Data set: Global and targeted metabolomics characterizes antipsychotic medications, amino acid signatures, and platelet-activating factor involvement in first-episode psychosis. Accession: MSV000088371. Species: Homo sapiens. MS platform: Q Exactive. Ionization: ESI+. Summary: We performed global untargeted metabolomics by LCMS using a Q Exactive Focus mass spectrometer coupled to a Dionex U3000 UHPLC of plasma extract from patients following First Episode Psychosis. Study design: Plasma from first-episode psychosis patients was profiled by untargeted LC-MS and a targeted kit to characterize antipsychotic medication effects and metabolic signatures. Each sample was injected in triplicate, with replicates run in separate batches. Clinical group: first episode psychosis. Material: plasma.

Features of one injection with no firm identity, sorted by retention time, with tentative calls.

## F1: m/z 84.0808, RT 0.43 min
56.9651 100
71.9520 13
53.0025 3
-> Composition C5H10N+; not identified further. A better scan would help confirm this. Much of the strong signal is not assigned to this ion.

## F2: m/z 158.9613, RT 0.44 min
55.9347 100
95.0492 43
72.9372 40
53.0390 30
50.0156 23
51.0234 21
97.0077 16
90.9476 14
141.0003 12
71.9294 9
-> Likely iron adduct ion: FeC3H5NO3+.

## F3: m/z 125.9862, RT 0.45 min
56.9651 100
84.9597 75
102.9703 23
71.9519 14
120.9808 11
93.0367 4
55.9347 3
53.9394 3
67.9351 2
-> Likely inorganic or metal-containing ion.

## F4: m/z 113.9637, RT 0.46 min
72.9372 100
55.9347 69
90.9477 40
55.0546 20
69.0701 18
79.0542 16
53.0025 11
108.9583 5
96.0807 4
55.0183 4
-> Likely iron adduct ion: FeC2H4NO+.

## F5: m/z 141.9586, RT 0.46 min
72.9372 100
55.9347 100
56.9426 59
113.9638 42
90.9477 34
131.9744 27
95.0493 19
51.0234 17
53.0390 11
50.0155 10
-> Likely iron adduct ion: FeC3H4NO2+.

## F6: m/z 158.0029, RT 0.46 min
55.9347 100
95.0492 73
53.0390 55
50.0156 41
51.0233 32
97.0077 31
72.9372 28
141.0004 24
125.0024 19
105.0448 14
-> No annotation.

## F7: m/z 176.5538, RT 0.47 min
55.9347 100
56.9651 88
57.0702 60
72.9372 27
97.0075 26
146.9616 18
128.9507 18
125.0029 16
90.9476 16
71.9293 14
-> Unassigned.

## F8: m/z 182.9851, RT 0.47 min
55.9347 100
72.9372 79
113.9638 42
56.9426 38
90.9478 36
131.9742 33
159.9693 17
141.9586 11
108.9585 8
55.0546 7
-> Likely inorganic or metal-containing ion.

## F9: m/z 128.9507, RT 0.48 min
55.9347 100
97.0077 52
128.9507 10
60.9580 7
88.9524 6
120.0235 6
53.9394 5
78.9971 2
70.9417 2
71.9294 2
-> Likely iron adduct ion: FeC2H3NO2+.

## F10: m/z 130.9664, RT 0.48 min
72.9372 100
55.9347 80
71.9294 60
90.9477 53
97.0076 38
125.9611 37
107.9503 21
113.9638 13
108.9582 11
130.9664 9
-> Likely inorganic or metal-containing ion.

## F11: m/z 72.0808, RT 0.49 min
72.0808 100 C4H10N+ precursor
55.0546 33 C4H7+ loss of NH3
60.9579 11
55.9348 3
63.0625 2
-> Composition C4H10N+; not identified further.

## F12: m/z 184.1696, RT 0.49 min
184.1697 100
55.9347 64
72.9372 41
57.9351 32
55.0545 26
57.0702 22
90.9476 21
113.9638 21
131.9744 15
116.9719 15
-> Tentative composition C11H22NO+. This spectrum alone may not be enough to confirm it. Much of the strong signal is not assigned to this ion.

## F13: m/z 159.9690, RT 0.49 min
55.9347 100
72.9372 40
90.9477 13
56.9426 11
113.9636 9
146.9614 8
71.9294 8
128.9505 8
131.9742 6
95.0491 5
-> Likely iron adduct ion: FeC3H6NO3+.

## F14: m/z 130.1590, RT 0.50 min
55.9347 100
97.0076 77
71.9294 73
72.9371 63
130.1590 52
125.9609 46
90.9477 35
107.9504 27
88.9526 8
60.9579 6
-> Tentative composition C8H20N+. This spectrum alone may not be enough to confirm it. Much of the strong signal is not assigned to this ion.

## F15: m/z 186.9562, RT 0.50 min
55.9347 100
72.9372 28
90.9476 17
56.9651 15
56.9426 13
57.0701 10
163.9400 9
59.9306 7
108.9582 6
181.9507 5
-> Likely inorganic or metal-containing ion.
